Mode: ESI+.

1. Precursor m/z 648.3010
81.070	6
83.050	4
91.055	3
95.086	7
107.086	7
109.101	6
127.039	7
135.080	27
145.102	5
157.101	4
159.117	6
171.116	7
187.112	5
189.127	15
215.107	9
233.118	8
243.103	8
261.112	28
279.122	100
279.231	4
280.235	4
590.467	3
Small ions: 159.117 C12H15+, 127.039 C6H7O3+, 109.101 C8H13+, 107.086 C8H11+, 95.086 C7H11+, 81.070 C6H9+. Formula: undetermined. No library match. It comes off at 584 s.

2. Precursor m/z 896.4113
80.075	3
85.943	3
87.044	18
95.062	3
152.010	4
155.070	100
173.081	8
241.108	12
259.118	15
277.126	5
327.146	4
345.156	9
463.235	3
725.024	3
Likely CC(O)CC(=O)OC(C)CC(=O)OC(C)CC(=O)OC(C)CC(=O)OC(C)CC(=O)OC(C)CC(=O)OC(C)CC(=O)OC(C)CC(=O)OC(C)CC(=O)OC(C)CC(=O)O (C40H62O21, [M+NH4]+). It comes off at 586 s.
Peak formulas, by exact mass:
87.044 = C4H7O2+
155.070 = C8H11O3+
173.081 = C8H13O4+
241.108 = C12H17O5+
259.118 = C12H19O6+
345.156 = C16H25O8+
Chance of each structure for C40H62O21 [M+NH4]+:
CC(O)CC(=O)OC(C)CC(=O)OC(C)CC(=O)OC(C)CC(=O)OC(C)CC(=O)OC(C)CC(=O)OC(C)CC(=O)OC(C)CC(=O)OC(C)CC(=O)OC(C)CC(=O)O, p=71%
other, p=29%

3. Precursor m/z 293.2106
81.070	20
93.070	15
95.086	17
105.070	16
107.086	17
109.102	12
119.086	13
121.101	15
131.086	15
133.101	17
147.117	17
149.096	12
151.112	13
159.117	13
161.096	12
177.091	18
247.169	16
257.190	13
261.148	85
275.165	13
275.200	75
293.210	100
Ion formula C18H29O3+; adduct and structure open. It comes off at 591 s.
Peak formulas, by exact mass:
81.070 = C6H9+
93.070 = C7H9+
95.086 = C7H11+ (C11H18O3 lost)
105.070 = C8H9+ (C10H20O3 lost)
107.086 = C8H11+ (C10H18O3 lost)
109.102 = C8H13+ (C10H16O3 lost)
119.086 = C9H11+ (C9H18O3 lost)
121.101 = C9H13+ (C9H16O3 lost)
131.086 = C10H11+ (C8H18O3 lost)
147.117 = C11H15+ (C7H14O3 lost)
149.096 = C10H13O+ (C8H16O2 lost)
151.112 = C10H15O+ (C8H14O2 lost)
159.117 = C12H15+ (C6H14O3 lost)
161.096 = C11H13O+ (C7H16O2 lost)
177.091 = C11H13O2+ (C7H16O lost)
247.169 = C16H23O2+ (C2H6O lost)
257.190 = C18H25O+ (2 H2O lost)
275.200 = C18H27O2+ (H2O lost)
293.210 = C18H29O3+ (precursor)
Chance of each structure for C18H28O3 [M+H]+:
FA 18:4+1O, CCC=CCC1C(=O)C=CC1CCCCCCCC(=O)O, p=15%
other, p=85%

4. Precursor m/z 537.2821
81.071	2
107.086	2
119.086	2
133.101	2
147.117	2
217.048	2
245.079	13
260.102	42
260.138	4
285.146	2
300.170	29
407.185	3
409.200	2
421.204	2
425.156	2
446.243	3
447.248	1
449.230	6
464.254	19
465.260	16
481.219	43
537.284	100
Best ion formula, uncertain: C30H42NaO7+. It comes off at 592 s.
Peak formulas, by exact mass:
107.086 = C8H11+
119.086 = C9H11+
147.117 = C11H15+
217.048 = C10H10NaO4+
245.079 = C12H14NaO4+
260.102 = C13H17NaO4+•
285.146 = C16H22NaO3+
300.170 = C17H25NaO3+•
409.200 = C23H30NaO5+ (C7H12O2 lost)
425.156 = C22H26NaO7+ (C8H16 lost)
449.230 = C26H34NaO5+ (C4H8O2 lost)
464.254 = C27H37NaO5+•
481.219 = C26H34NaO7+ (C4H8 lost)
537.284 = C30H42NaO7+ (precursor)

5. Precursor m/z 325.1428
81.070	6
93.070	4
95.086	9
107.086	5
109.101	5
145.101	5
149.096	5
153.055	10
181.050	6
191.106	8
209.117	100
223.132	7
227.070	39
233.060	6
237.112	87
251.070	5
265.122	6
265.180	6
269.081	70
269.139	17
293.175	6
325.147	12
Best ion formula, uncertain: C20H21O4+. It comes off at 620 s.
Peak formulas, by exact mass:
81.070 = C6H9+
93.070 = C7H9+
95.086 = C7H11+
107.086 = C8H11+
109.101 = C8H13+
149.096 = C10H13O+ (C10H8O3 lost)
153.055 = C8H9O3+ (C12H12O lost)
181.050 = C9H9O4+ (C11H12 lost)
191.106 = C12H15O2+ (C8H6O2 lost)
209.117 = C12H17O3+ (C8H4O lost)
227.070 = C14H11O3+ (C6H10O lost)
237.112 = C13H17O4+ (C7H4 lost)
251.070 = C16H11O3+ (C4H10O lost)
265.122 = C18H17O2+ (C2H4O2 lost)
269.081 = C16H13O4+ (C4H8 lost)
325.147 = C20H21O4+ (precursor)

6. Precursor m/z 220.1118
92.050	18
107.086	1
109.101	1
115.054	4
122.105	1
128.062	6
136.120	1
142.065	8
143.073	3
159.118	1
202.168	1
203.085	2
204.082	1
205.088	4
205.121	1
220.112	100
[M+H]+ of C16H13N; best candidate, uncertain: N-Phenyl-1-naphthylamine, c1ccc(Nc2cccc3ccccc23)cc1. It comes off at 622 s.
Peak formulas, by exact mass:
92.050 = C6H6N+ (C10H8 lost)
115.054 = C9H7+ (C7H7N lost)
128.062 = C10H8+•
142.065 = C10H8N+ (C6H6 lost)
143.073 = C10H9N+•
203.085 = C16H11+ (NH3 lost)
205.088 = C15H11N+•
220.112 = C16H14N+ (precursor)
Chance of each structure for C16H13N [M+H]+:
N-Phenyl-1-naphthylamine, c1ccc(Nc2cccc3ccccc23)cc1, p=52%
N-phenyl-3H-naphthalen-2-imine, C1=c2ccccc2=CC(=Nc2ccccc2)C1, p=22%
other, p=26%

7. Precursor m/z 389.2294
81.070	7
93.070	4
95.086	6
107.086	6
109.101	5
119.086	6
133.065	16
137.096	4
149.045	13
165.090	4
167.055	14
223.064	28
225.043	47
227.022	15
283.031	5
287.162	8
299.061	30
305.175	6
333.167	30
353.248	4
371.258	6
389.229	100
C21H34NaO5+; most likely C21H34O5 as [M+Na]+. No structure assigned. It comes off at 625 s.

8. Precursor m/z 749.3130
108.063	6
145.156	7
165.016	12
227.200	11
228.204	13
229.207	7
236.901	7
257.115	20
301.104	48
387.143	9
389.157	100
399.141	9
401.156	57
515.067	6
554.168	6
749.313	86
Formula: undetermined. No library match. It comes off at 629 s.

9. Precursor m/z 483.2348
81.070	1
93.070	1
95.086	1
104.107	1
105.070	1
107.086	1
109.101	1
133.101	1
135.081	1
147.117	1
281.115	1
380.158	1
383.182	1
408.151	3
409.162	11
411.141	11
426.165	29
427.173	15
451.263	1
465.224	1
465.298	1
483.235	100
C26H36NaO7+; most likely C26H36O7 as [M+Na]+. No structure assigned. Likely class: Tannins. It comes off at 629 s.
Peak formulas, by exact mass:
93.070 = C7H9+
95.086 = C7H11+
109.101 = C8H13+
409.162 = C22H26NaO6+ (C4H10O lost)
411.141 = C21H24NaO7+ (C5H12 lost)
426.165 = C22H27NaO7+•
427.173 = C22H28NaO7+ (C4H8 lost)
483.235 = C26H36NaO7+ (precursor)

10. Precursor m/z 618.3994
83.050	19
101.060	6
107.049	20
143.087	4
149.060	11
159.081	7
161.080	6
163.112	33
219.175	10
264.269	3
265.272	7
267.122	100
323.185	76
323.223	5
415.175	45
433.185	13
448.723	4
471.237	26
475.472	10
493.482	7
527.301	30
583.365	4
C35H56NO8+; most likely C35H52O8 as [M+NH4]+. No structure assigned. It comes off at 634 s.
Peak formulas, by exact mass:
83.050 = C5H7O+
101.060 = C5H9O2+
107.049 = C7H7O+
149.060 = C9H9O2+
159.081 = C11H11O+
161.080 = C7H13O4+
163.112 = C11H15O+
219.175 = C15H23O+
267.122 = C14H19O5+
323.185 = C18H27O5+
323.223 = C19H31O4+
433.185 = C23H29O8+ (C12H27N lost)
583.365 = C35H51O7+ (H2O + NH3 lost)
Chance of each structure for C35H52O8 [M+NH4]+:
CC(C)(C)c1cc(CCC(=O)OCC(CO)(CO)COC(=O)CCc2cc(C(C)(C)C)c(O)c(C(C)(C)C)c2)ccc1O (in silico), p=16%
other, p=84%

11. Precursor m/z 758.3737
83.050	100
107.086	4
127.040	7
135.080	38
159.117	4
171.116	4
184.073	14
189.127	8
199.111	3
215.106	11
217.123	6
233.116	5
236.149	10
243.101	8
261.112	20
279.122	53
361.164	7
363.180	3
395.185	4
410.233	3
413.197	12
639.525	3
C40H56NO13+; most likely C40H52O13 as [M+NH4]+. No structure assigned. It comes off at 636 s.
Peak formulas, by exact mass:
83.050 = C5H7O+
107.086 = C8H11+
127.040 = C6H7O3+
171.116 = C13H15+
184.073 = C9H12O4+•
189.127 = C13H17O+
215.106 = C14H15O2+
217.123 = C14H17O2+
236.149 = C10H22NO5+
243.101 = C15H15O3+
261.112 = C15H17O4+
279.122 = C15H19O5+
395.185 = C24H27O5+
413.197 = C24H29O6+

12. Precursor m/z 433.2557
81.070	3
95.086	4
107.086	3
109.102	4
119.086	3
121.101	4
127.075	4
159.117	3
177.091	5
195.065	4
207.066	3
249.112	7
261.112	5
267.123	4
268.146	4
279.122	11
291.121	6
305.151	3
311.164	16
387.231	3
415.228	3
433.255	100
Best ion formula, uncertain: C23H38NaO6+. It comes off at 637 s.
Peak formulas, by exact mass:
81.070 = C6H9+
95.086 = C7H11+
107.086 = C8H11+
109.102 = C8H13+
119.086 = C9H11+
121.101 = C9H13+
127.075 = C7H11O2+
159.117 = C12H15+
177.091 = C11H13O2+
195.065 = C10H11O4+
207.066 = C11H11O4+
249.112 = C14H17O4+ (C9H21NaO2 lost)
267.123 = C14H19O5+ (C9H19NaO lost)
279.122 = C15H19O5+ (C8H19NaO lost)
291.121 = C14H20NaO5+ (C9H18O lost)
433.255 = C23H38NaO6+ (precursor)

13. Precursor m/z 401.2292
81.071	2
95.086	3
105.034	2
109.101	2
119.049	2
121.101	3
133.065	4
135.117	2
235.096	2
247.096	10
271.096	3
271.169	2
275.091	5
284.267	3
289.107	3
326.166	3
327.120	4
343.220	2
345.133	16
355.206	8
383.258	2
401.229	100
Best ion formula, uncertain: C22H34NaO5+. It comes off at 640 s.

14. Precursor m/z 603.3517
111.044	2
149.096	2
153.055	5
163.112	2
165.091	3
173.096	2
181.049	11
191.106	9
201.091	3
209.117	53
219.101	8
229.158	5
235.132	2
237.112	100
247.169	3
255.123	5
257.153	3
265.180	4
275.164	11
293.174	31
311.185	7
Best ion formula, uncertain: C34H51O9+. It comes off at 640 s.
Peak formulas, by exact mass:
153.055 = C8H9O3+
181.049 = C9H9O4+
191.106 = C12H15O2+
209.117 = C12H17O3+
219.101 = C13H15O3+
229.158 = C16H21O+
237.112 = C13H17O4+
255.123 = C13H19O5+
265.180 = C16H25O3+
275.164 = C17H23O3+
293.174 = C17H25O4+

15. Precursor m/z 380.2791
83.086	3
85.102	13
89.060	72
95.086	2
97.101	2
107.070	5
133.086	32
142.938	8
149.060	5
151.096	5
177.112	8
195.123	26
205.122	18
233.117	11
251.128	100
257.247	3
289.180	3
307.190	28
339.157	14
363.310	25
C22H38NO4+; most likely C22H34O4 as [M+NH4]+. No structure assigned. It comes off at 641 s.
Peak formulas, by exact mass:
85.102 = C6H13+
107.070 = C4H11O3+
149.060 = C9H9O2+
151.096 = C6H15O4+
205.122 = C13H17O2+ (C9H21NO2 lost)
251.128 = C14H19O4+ (C8H19N lost)
307.190 = C18H27O4+ (C4H11N lost)

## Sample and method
Source given for the study: environmental samples
Instrument: Q Exactive
Study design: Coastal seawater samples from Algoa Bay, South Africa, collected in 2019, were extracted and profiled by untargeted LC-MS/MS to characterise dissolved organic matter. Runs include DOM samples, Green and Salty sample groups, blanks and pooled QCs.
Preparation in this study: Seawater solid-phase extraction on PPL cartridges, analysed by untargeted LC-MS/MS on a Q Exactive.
Material: coastal sea water DOM
Extract: PPL solid-phase extraction
Data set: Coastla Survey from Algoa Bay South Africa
